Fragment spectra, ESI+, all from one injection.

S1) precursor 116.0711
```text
mz 70.0662 intens 100 C4H8N+;
mz 71.0694 intens 3;
mz 72.0819 intens 11 C4H10N+;
mz 86.0973 intens 6;
mz 98.9763 intens 5;
mz 100.1128 intens 11;
mz 114.0671 intens 4;
mz 114.0922 intens 6;
mz 116.0712 intens 23
```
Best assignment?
[M+H]+ of C5H9NO2; a weak lead is Proline, O=C(O)C1CCCN1 or something close to it. Retention time: 338 s.
Chance of each structure for C5H9NO2 [M+H]+: Proline, O=C(O)C1CCCN1: 0.48 | not listed: 0.52

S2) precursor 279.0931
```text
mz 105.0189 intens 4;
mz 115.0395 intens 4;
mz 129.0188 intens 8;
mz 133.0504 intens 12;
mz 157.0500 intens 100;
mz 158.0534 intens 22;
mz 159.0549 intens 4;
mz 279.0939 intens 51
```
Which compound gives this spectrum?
Best ion formula, uncertain: C18H16OP+. Much of the strong signal is not assigned to this ion. Retention time: 341 s.

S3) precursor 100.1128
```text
mz 55.0553 intens 45 C4H7+;
mz 56.0505 intens 12 C3H6N+;
mz 56.9659 intens 83;
mz 58.0662 intens 13 C3H8N+;
mz 59.0614 intens 18;
mz 71.9530 intens 5;
mz 72.0818 intens 7 C4H10N+;
mz 83.0865 intens 100 C6H11+;
mz 85.0291 intens 4;
mz 85.9016 intens 3;
mz 100.1130 intens 43 C6H14N+ (precursor)
```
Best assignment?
Likely Cyclohexylamine, NC1CCCCC1 (C6H13N, [M+H]+). Likely class: Organonitrogen compounds. Retention time: 342 s.
Chance of each structure for C6H13N [M+H]+: Cyclohexylamine, NC1CCCCC1: 0.81 | not listed: 0.19

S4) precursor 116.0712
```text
mz 70.0662 intens 100 C4H8N+;
mz 72.0818 intens 16 C4H10N+;
mz 86.0974 intens 7;
mz 88.0765 intens 4 C4H10NO+;
mz 98.9761 intens 4;
mz 100.1129 intens 11;
mz 114.0668 intens 5;
mz 114.0918 intens 7;
mz 116.0711 intens 24
```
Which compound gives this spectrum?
[M+H]+ of C5H9NO2; a weak lead is Proline, O=C(O)C1CCCN1 or something close to it. Retention time: 349 s.
Chance of each structure for C5H9NO2 [M+H]+: Proline, O=C(O)C1CCCN1: 0.48 | not listed: 0.52

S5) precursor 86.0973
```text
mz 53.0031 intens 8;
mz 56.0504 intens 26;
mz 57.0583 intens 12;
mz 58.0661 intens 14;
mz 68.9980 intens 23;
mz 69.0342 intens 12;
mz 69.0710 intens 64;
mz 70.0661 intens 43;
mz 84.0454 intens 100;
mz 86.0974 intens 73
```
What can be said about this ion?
Losses from the precursor: NH3 to 69.0710, C2H4 to 58.0661. Small ions: 70.0661 C4H8N+, 69.0710 C5H9+, 58.0661 C3H8N+, 56.0504 C3H6N+. Commonly read as 70.0661 (proline immonium), though other structures fit. Retention time: 350 s.

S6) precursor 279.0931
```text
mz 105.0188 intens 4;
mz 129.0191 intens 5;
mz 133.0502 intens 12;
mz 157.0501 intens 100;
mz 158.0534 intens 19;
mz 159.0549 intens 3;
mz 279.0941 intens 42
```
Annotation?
Best ion formula, uncertain: C18H16OP+. Much of the strong signal is not assigned to this ion. Retention time: 352 s.

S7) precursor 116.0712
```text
mz 70.0662 intens 100 C4H8N+;
mz 72.0818 intens 13 C4H10N+;
mz 86.0974 intens 5;
mz 88.0765 intens 4;
mz 98.9763 intens 3;
mz 100.1130 intens 11;
mz 114.0668 intens 4;
mz 114.0919 intens 8;
mz 116.0713 intens 25
```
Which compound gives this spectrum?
[M+H]+ of C5H9NO2; a weak lead is Proline, O=C(O)C1CCCN1 or something close to it. Likely class: Carboxylic acids and derivatives. Retention time: 360 s.
Chance of each structure for C5H9NO2 [M+H]+: Proline, O=C(O)C1CCCN1: 0.48 | not listed: 0.52

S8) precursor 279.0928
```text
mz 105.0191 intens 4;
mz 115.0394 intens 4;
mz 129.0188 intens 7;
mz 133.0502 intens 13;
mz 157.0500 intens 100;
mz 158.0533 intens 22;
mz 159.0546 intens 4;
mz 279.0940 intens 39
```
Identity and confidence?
Best ion formula, uncertain: C18H16OP+. Much of the strong signal is not assigned to this ion. Retention time: 375 s.

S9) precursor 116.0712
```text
mz 70.0662 intens 100 C4H8N+;
mz 71.0693 intens 5;
mz 72.0819 intens 17 C4H10N+;
mz 74.0974 intens 4;
mz 86.0973 intens 5;
mz 88.0766 intens 6 C4H10NO+;
mz 100.1128 intens 15;
mz 114.0667 intens 6;
mz 114.0920 intens 24;
mz 116.0711 intens 23
```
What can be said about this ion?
[M+H]+ of C5H9NO2; a weak lead is Proline, O=C(O)C1CCCN1 or something close to it. Likely class: Carboxylic acids and derivatives. Retention time: 381 s.
Chance of each structure for C5H9NO2 [M+H]+: Proline, O=C(O)C1CCCN1: 0.48 | not listed: 0.52

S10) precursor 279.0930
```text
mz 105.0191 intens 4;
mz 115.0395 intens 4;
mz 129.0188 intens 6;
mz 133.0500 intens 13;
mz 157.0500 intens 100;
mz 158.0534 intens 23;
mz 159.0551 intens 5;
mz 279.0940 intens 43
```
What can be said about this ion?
Best ion formula, uncertain: C18H16OP+. Much of the strong signal is not assigned to this ion. Retention time: 386 s.

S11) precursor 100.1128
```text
mz 55.0553 intens 39 C4H7+;
mz 56.9658 intens 27;
mz 58.0662 intens 18 C3H8N+;
mz 74.0613 intens 5;
mz 80.0251 intens 4;
mz 83.0865 intens 100 C6H11+;
mz 100.1129 intens 51 C6H14N+ (precursor)
```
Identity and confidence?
Likely Cyclohexylamine, NC1CCCCC1 (C6H13N, [M+H]+). Retention time: 397 s.
Chance of each structure for C6H13N [M+H]+: Cyclohexylamine, NC1CCCCC1: 0.79 | not listed: 0.21

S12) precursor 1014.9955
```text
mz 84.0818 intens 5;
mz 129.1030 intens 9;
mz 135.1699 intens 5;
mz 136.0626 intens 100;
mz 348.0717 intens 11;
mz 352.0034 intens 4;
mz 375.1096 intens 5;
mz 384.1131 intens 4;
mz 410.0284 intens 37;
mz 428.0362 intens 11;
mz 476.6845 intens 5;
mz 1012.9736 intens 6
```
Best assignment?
Small ions: 129.1030 C6H13N2O+, 84.0818 C5H10N+. Retention time: 399 s.

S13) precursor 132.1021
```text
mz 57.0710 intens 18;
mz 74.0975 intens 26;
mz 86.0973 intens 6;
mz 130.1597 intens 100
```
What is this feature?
The ion is C6H14NO2+. Much of the strong signal is not assigned to this ion. Retention time: 401 s.

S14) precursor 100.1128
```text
mz 53.0607 intens 3;
mz 55.0553 intens 34 C4H7+;
mz 56.0503 intens 3;
mz 56.9658 intens 24;
mz 58.0661 intens 19 C3H8N+;
mz 74.0971 intens 4;
mz 83.0864 intens 100 C6H11+;
mz 89.8920 intens 4;
mz 100.1129 intens 48 C6H14N+ (precursor)
```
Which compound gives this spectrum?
Likely Cyclohexylamine, NC1CCCCC1 (C6H13N, [M+H]+). Retention time: 408 s.
Chance of each structure for C6H13N [M+H]+: Cyclohexylamine, NC1CCCCC1: 0.79 | not listed: 0.21

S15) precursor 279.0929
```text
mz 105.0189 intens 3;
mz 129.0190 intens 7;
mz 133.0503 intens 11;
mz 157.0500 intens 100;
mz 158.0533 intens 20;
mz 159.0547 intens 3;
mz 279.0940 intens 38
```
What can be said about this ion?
Best ion formula, uncertain: C18H16OP+. Much of the strong signal is not assigned to this ion. Retention time: 409 s.

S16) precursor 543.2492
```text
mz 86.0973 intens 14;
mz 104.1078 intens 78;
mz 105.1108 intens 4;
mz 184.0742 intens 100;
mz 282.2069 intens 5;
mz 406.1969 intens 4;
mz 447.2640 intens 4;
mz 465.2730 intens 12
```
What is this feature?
Small ions: 104.1078 C5H14NO+, 86.0973 C5H12N+. Commonly read as 104.1078 (choline), though other structures fit. Retention time: 417 s.

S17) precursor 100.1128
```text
mz 55.0554 intens 41 C4H7+;
mz 56.9658 intens 11;
mz 58.0662 intens 11 C3H8N+;
mz 72.0819 intens 5 C4H10N+;
mz 74.0610 intens 3;
mz 83.0865 intens 100 C6H11+;
mz 100.1130 intens 42 C6H14N+ (precursor)
```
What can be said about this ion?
Likely Cyclohexylamine, NC1CCCCC1 (C6H13N, [M+H]+). Retention time: 418 s.
Chance of each structure for C6H13N [M+H]+: Cyclohexylamine, NC1CCCCC1: 0.71 | not listed: 0.29

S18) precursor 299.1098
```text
mz 64.9925 intens 3;
mz 90.9973 intens 3;
mz 93.8814 intens 3;
mz 118.9426 intens 3;
mz 211.0585 intens 12 C8H12NaO5+;
mz 225.0716 intens 3;
mz 271.0795 intens 6 C10H16NaO7+;
mz 299.1107 intens 100 C12H20NaO7+ (precursor)
```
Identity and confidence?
[M+Na]+ of C12H20O7; best candidate, uncertain: Triethyl citrate, CCOC(=O)CC(O)(CC(=O)OCC)C(=O)OCC. A better scan would help confirm this. Retention time: 419 s.
Chance of each structure for C12H20O7 [M+Na]+: Triethyl citrate, CCOC(=O)CC(O)(CC(=O)OCC)C(=O)OCC: 0.63 | not listed: 0.37

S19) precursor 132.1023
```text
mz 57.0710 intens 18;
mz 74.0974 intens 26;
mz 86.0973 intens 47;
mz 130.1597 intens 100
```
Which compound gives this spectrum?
The ion is C6H14NO2+. Retention time: 422 s.

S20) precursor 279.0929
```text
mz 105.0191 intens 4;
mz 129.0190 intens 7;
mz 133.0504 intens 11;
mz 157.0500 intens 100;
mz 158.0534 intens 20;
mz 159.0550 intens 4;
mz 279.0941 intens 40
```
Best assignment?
Best ion formula, uncertain: C18H16OP+. Much of the strong signal is not assigned to this ion. Retention time: 430 s.

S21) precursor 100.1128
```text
mz 55.0553 intens 34 C4H7+;
mz 56.9658 intens 7;
mz 58.0661 intens 14 C3H8N+;
mz 72.0817 intens 4 C4H10N+;
mz 83.0864 intens 100 C6H11+;
mz 84.0898 intens 3;
mz 100.1129 intens 46 C6H14N+ (precursor)
```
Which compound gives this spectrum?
Likely Cyclohexylamine, NC1CCCCC1 (C6H13N, [M+H]+). Retention time: 439 s.
Chance of each structure for C6H13N [M+H]+: Cyclohexylamine, NC1CCCCC1: 0.71 | not listed: 0.29

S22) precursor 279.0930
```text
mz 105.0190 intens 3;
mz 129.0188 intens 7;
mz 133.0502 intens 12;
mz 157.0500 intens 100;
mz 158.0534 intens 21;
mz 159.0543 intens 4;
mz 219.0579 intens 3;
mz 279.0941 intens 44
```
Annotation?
Best ion formula, uncertain: C18H16OP+. Much of the strong signal is not assigned to this ion. Retention time: 441 s.

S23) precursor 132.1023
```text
mz 57.0710 intens 18 C4H9+;
mz 69.0708 intens 5 C5H9+;
mz 74.0974 intens 25 C4H12N+;
mz 86.0973 intens 89 C5H12N+;
mz 87.1006 intens 3;
mz 130.1597 intens 100
```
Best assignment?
The ion is C6H14NO2+. Likely class: Carboxylic acids and derivatives. Retention time: 443 s.

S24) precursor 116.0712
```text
mz 68.9981 intens 4;
mz 70.0662 intens 100 C4H8N+;
mz 72.0818 intens 21 C4H10N+;
mz 86.0972 intens 6;
mz 87.0085 intens 5;
mz 100.1130 intens 19;
mz 114.0920 intens 14;
mz 116.0712 intens 26
```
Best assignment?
[M+H]+ of C5H9NO2; a weak lead is Proline, O=C(O)C1CCCN1 or something close to it. Retention time: 449 s.
Chance of each structure for C5H9NO2 [M+H]+: Proline, O=C(O)C1CCCN1: 0.48 | not listed: 0.52

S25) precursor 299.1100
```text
mz 210.1827 intens 2;
mz 211.0584 intens 12 C8H12NaO5+;
mz 225.0744 intens 2 C9H14NaO5+;
mz 271.0806 intens 4 C10H16NaO7+;
mz 299.1110 intens 100 C12H20NaO7+ (precursor)
```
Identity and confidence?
Likely Triethyl citrate, CCOC(=O)CC(O)(CC(=O)OCC)C(=O)OCC (C12H20O7, [M+Na]+). Retention time: 451 s.
Chance of each structure for C12H20O7 [M+Na]+: Triethyl citrate, CCOC(=O)CC(O)(CC(=O)OCC)C(=O)OCC: 0.73 | not listed: 0.27

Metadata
Sample origin: Homo sapiens
MS platform: Q Exactive
Sample metadata: material: cultured cells
Data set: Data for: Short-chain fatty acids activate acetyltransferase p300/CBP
